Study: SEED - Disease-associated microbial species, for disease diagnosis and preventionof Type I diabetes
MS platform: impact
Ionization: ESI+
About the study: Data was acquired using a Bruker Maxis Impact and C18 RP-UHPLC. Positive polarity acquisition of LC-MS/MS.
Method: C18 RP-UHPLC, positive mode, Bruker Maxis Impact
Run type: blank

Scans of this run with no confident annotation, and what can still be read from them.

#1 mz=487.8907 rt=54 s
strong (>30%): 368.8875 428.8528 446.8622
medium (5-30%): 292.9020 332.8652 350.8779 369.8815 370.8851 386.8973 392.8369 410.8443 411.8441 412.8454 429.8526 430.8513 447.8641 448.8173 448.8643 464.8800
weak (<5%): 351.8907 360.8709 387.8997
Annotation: Reads as inorganic or metal-containing ion.

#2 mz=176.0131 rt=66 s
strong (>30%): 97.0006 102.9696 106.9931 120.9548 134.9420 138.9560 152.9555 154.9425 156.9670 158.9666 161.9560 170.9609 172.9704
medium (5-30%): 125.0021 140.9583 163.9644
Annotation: Reads as inorganic or metal-containing ion.

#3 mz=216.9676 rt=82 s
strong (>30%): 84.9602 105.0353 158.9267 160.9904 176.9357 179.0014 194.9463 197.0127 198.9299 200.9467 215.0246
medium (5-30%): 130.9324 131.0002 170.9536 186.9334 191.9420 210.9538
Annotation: Reads as inorganic or metal-containing ion.
